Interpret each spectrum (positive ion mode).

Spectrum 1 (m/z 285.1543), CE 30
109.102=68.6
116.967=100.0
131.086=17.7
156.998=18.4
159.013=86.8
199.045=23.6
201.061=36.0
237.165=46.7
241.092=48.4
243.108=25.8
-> Formula: undetermined. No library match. The spectrum may be mixed. Eluted at 3355 s.

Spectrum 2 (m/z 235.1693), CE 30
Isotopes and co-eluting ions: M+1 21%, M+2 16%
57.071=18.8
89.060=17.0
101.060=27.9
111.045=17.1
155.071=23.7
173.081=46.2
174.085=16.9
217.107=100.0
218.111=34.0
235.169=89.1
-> Ion formula probably C15H23O2+. The call may need more than this one scan. Much of the strong signal is not assigned to this ion. Eluted at 3358 s.

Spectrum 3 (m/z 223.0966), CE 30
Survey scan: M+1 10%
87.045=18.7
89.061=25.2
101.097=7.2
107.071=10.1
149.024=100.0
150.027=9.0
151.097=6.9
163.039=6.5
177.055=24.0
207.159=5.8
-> Likely Diethyl phthalate, CCOC(=O)c1ccccc1C(=O)OCC (C12H14O4, [M+H]+). Eluted at 3373 s.
Ranked candidates for C12H14O4 [M+H]+: Diethyl phthalate, CCOC(=O)c1ccccc1C(=O)OCC, p=85%; something else, p=15%
Peak formulas, by exact mass: 87.045 C4H7O2+ (loss of C8H8O2); 89.061 C4H9O2+ (loss of C8H6O2); 107.071 C4H11O3+ (loss of C8H4O); 149.024 C8H5O3+ (loss of C4H10O); 163.039 C9H7O3+ (loss of C3H8O); 177.055 C10H9O3+ (loss of C2H6O)

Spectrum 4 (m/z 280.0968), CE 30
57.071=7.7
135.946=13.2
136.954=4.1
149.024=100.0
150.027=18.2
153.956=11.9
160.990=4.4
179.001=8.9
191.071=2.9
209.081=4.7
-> Formula candidates: C17H14NO3+ (36% of fragment height). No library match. The spectrum may be mixed. Eluted at 3377 s.

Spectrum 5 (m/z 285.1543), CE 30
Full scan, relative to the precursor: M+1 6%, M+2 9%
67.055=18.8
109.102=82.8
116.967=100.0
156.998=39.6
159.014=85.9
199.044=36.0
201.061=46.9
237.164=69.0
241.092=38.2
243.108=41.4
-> Mass differences fit C3H6 to 243.108. Formula: undetermined. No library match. Eluted at 3383 s.

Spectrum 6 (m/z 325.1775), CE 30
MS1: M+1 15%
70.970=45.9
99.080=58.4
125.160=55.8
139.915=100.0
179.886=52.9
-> The ion is C16H30KO4+. Another ion of the same compound would help confirm this. Much of the strong signal is not assigned to this ion. Eluted at 3387 s.

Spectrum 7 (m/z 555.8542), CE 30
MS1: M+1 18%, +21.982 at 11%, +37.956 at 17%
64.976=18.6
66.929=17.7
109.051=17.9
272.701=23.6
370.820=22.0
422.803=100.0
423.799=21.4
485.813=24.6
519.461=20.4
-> Reads as inorganic or metal-containing ion. Eluted at 3391 s.

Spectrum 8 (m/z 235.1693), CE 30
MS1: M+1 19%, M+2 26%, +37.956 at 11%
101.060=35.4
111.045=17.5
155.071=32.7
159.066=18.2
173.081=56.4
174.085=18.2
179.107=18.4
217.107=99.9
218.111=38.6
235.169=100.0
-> The ion is C15H23O2+. Another ion of the same compound would help confirm this. Much of the strong signal is not assigned to this ion. Eluted at 3393 s.

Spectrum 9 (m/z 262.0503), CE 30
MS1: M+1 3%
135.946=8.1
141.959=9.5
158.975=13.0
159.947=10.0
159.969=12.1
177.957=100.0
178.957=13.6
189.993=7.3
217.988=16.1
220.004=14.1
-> Probably not a sample metabolite as such: iron adduct ion, FeC9H18O5+. Eluted at 3398 s.

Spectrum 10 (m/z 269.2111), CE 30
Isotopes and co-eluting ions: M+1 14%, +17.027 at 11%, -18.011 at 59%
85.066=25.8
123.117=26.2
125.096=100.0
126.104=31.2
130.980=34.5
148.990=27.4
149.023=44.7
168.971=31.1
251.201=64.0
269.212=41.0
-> Ion formula probably C16H29O3+. Eluted at 3398 s.
Ranked candidates for C16H28O3 [M+H]+: hexyl 2-(3-acetyl-2,2-dimethylcyclobutyl)acetate, CCCCCCOC(=O)CC1CC(C(C)=O)C1(C)C, p=15%; Pseudopyronine A, CCCCCCC1=C(O)CC(CCCCC)OC1=O, p=6%; something else, p=79%
Peak formulas, by exact mass: 85.066 C5H9O+ (loss of C11H20O2); 123.117 C9H15+ (loss of C7H14O3); 125.096 C8H13O+ (loss of C8H16O2); 251.201 C16H27O2+ (loss of H2O); 269.212 C16H29O3+ precursor

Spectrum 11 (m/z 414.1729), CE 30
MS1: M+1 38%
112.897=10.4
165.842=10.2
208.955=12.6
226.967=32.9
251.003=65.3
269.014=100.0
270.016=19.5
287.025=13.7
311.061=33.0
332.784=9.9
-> Probably not a sample metabolite as such: iron adduct ion, FeC16H38O6S+. A better scan would help confirm this. Eluted at 3403 s.

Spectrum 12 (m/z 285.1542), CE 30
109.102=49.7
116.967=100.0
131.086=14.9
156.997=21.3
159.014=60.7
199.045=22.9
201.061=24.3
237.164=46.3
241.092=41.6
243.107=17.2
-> Formula: undetermined. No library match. The spectrum may be mixed. Eluted at 3404 s.

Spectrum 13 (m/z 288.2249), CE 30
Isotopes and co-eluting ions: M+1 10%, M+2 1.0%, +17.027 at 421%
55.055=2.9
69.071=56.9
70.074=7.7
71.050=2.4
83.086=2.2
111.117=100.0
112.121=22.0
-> Likely 2,2,4-Trimethyl-1,3-pentadienol diisobutyrate, CC(C)C(=O)OCC(C)(C)C(OC(=O)C(C)C)C(C)C (C16H30O4, [M+H]+). What was isolated is the M+1 isotope of that ion. Eluted at 3415 s.

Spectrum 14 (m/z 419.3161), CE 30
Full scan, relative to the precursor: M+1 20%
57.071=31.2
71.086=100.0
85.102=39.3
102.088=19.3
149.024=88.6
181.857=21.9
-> C26H43O4+; most likely C26H42O4 as [M+H]+. No structure assigned. Eluted at 3417 s.
Ranked candidates for C26H42O4 [M+H]+: Diisononyl phthalate, CC(C)CCCCCCOC(=O)c1ccccc1C(=O)OCCCCCCC(C)C, p=30%; Bis(3,5,5-trimethylhexyl) phthalate, CC(CCOC(=O)c1ccccc1C(=O)OCCC(C)CC(C)(C)C)CC(C)(C)C, p=5%; bis(2,4-dimethylheptyl) benzene-1,2-dicarboxylate, CCCC(C)CC(C)COC(=O)c1ccccc1C(=O)OCC(C)CC(C)CCC, p=3%; something else, p=62%
Peak formulas, by exact mass: 57.071 C4H9+; 71.086 C5H11+; 85.102 C6H13+; 149.024 C8H5O3+

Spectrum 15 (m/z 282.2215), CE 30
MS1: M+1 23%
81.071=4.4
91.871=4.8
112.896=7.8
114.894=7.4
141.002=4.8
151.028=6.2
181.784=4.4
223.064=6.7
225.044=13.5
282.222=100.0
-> Reads as siloxane background ion. Eluted at 3419 s.

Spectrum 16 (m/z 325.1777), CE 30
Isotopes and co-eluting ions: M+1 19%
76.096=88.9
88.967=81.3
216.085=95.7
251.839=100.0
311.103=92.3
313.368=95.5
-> The ion is C16H30KO4+. Another ion of the same compound would help confirm this. Much of the strong signal is not assigned to this ion. Eluted at 3421 s.

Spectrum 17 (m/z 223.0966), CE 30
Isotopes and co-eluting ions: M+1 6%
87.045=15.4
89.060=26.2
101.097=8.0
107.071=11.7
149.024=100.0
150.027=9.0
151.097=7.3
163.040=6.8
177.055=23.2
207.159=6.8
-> Likely Diethyl phthalate, CCOC(=O)c1ccccc1C(=O)OCC (C12H14O4, [M+H]+). Eluted at 3427 s.
Ranked candidates for C12H14O4 [M+H]+: Diethyl phthalate, CCOC(=O)c1ccccc1C(=O)OCC, p=85%; something else, p=15%
Peak formulas, by exact mass: 87.045 C4H7O2+ (loss of C8H8O2); 89.060 C4H9O2+ (loss of C8H6O2); 107.071 C4H11O3+ (loss of C8H4O); 149.024 C8H5O3+ (loss of C4H10O); 163.040 C9H7O3+ (loss of C3H8O); 177.055 C10H9O3+ (loss of C2H6O)

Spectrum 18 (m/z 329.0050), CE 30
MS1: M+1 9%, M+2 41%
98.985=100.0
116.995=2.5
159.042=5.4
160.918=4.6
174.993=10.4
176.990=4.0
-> Formula candidates: C7H11ClN4O7P+ (57% of fragment height). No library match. Eluted at 3429 s.

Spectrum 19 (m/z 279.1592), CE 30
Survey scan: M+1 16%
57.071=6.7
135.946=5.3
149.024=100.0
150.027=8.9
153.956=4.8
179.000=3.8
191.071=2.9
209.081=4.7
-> [M+H]+ of C16H22O4; a weak lead is Dibutyl phthalate, CCCCOC(=O)c1ccccc1C(=O)OCCCC or something close to it. Eluted at 3438 s.
Ranked candidates for C16H22O4 [M+H]+: Dibutyl phthalate, CCCCOC(=O)c1ccccc1C(=O)OCCCC, p=54%; Diisobutyl phthalate, CC(C)COC(=O)c1ccccc1C(=O)OCC(C)C, p=11%; something else, p=35%
Peak formulas, by exact mass: 57.071 C4H9+; 149.024 C8H5O3+ (loss of C8H18O); 209.081 C11H13O4+ (loss of C5H10)

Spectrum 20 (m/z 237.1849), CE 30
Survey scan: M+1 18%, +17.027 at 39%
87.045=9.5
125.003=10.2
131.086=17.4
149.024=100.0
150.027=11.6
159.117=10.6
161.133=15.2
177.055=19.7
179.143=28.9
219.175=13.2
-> C15H25O2+; most likely C15H24O2 as [M+H]+. No structure assigned. Much of the strong signal is not assigned to this ion. Eluted at 3441 s.

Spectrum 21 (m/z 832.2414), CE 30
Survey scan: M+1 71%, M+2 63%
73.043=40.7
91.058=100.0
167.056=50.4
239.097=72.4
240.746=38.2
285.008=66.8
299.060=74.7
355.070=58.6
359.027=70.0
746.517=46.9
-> Reads as siloxane background ion. Eluted at 3449 s.

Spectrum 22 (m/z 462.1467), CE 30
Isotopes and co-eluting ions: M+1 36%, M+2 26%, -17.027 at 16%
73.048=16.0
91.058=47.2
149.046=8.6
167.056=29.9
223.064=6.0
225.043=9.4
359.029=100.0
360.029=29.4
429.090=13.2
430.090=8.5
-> Reads as siloxane background ion. Eluted at 3458 s.

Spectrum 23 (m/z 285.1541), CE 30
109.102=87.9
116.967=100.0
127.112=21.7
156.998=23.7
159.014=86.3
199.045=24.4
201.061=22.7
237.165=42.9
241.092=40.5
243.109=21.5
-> Formula: undetermined. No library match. The spectrum may be mixed. Eluted at 3458 s.

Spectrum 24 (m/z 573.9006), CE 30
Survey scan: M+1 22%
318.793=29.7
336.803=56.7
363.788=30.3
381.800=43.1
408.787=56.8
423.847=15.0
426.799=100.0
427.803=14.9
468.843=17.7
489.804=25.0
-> Reads as inorganic or metal-containing ion. Eluted at 3461 s.

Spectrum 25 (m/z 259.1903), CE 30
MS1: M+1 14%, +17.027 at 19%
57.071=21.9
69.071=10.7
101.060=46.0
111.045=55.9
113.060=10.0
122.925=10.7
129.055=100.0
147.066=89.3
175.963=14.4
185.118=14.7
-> C14H27O4+; most likely C14H26O4 as [M+H]+. No structure assigned. Likely class: Fatty Acyls. Eluted at 3461 s.
Ranked candidates for C14H26O4 [M+H]+: dibutyladipate, CCCCOC(=O)CCCCC(=O)OCCCC, p=30%; Diisobutyl adipate, CC(C)COC(=O)CCCCC(=O)OCC(C)C, p=19%; something else, p=51%
Peak formulas, by exact mass: 57.071 C4H9+; 69.071 C5H9+ (loss of C9H18O4); 101.060 C5H9O2+ (loss of C9H18O2); 111.045 C6H7O2+ (loss of C8H20O2); 113.060 C6H9O2+ (loss of C8H18O2); 129.055 C6H9O3+ (loss of C8H18O); 147.066 C6H11O4+ (loss of C8H16); 185.118 C10H17O3+ (loss of C4H10O)

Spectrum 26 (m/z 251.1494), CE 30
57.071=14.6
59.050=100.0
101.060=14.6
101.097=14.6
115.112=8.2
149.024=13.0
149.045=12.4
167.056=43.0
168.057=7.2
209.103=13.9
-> Formula: undetermined. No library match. The spectrum may be mixed. Eluted at 3461 s.

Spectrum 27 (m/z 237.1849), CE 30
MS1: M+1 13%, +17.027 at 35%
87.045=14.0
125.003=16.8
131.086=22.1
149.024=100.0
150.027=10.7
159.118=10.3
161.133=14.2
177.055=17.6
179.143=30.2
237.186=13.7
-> C15H25O2+; most likely C15H24O2 as [M+H]+. No structure assigned. Much of the strong signal is not assigned to this ion. Eluted at 3475 s.

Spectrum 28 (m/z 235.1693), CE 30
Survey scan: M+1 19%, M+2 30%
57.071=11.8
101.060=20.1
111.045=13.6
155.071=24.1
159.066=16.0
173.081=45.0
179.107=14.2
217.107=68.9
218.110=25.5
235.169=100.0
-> Ion formula probably C15H23O2+. The call may need more than this one scan. Eluted at 3478 s.

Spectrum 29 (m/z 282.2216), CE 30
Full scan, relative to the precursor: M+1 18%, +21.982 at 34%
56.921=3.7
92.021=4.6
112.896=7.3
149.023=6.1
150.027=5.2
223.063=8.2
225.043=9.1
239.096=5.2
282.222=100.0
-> Reads as siloxane background ion. A better scan would help confirm this. Eluted at 3480 s.

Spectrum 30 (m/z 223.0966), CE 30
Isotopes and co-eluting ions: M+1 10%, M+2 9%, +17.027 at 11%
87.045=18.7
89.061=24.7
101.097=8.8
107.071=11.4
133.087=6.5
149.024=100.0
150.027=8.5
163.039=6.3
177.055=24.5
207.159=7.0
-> Likely Diethyl phthalate, CCOC(=O)c1ccccc1C(=O)OCC (C12H14O4, [M+H]+). Likely class: Benzene and substituted derivatives. Eluted at 3480 s.
Ranked candidates for C12H14O4 [M+H]+: Diethyl phthalate, CCOC(=O)c1ccccc1C(=O)OCC, p=85%; something else, p=15%
Peak formulas, by exact mass: 87.045 C4H7O2+ (loss of C8H8O2); 89.061 C4H9O2+ (loss of C8H6O2); 107.071 C4H11O3+ (loss of C8H4O); 149.024 C8H5O3+ (loss of C4H10O); 163.039 C9H7O3+ (loss of C3H8O); 177.055 C10H9O3+ (loss of C2H6O)

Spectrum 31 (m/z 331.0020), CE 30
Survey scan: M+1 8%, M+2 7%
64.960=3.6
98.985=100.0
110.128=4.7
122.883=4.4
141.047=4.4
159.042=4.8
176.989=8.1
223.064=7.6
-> Reads as inorganic or metal-containing ion. A better scan would help confirm this. Eluted at 3486 s.

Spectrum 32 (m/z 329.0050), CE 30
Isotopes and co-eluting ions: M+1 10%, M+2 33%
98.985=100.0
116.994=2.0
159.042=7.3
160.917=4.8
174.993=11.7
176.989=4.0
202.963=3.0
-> Formula candidates: C6H11N4O8P2+ (57% of fragment height); C7H11ClN4O7P+ (57% of fragment height). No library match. Eluted at 3487 s.

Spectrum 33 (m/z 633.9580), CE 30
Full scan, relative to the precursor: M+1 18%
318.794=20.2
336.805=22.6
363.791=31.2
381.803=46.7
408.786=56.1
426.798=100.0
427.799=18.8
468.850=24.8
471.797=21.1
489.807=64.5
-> Reads as inorganic or metal-containing ion. Eluted at 3487 s.

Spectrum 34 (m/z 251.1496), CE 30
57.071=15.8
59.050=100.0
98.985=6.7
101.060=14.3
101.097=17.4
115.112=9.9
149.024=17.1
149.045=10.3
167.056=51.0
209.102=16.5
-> Formula: undetermined. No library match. The spectrum may be mixed. Eluted at 3491 s.

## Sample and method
Organism listed for the study: Reticulitermes speratus
Instrument: Q Exactive
This injection: organism: Reticulitermes speratus; isolate: KF_MT548; tissue: King food
Repository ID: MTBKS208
